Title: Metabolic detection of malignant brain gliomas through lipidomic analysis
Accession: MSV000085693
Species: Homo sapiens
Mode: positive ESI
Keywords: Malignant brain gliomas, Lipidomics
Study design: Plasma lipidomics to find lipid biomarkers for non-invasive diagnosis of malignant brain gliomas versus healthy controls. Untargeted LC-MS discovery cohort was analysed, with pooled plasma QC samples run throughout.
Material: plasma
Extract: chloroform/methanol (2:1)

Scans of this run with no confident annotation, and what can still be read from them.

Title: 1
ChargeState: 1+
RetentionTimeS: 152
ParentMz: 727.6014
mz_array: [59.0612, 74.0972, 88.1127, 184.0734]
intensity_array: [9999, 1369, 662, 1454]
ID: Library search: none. Formula: undetermined. Low-mass fragments fit 88.1127 C5H14N+, 74.0972 C4H12N+, 59.0612 C2H7N2+.

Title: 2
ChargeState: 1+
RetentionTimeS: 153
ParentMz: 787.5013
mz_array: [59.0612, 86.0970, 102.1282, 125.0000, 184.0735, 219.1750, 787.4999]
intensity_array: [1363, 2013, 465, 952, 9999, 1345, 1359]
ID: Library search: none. Formula: undetermined. Low-mass fragments fit 86.0970 C5H12N+, 59.0612 C2H7N2+.

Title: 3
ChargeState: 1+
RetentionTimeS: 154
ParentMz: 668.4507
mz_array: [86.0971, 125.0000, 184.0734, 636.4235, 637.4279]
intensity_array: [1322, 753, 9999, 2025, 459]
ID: Ion C33H67NO10P+, likely [M+H]+ of C33H66NO10P; structure open.
Peak assignments: 636.4235 = C32H63NO9P+ (loss of CH4O); 125.0000 = C2H6O4P+; 86.0971 = C5H12N+
Structure candidates for C33H66NO10P [M+H]+, most likely first: CCCCCCCCCCCCCCCCCC(=O)OCC(COP(=O)([O-])OCC[N+](C)(C)C)OC(=O)CCCC(OC)OC (in silico): 0.07; something else: 0.93
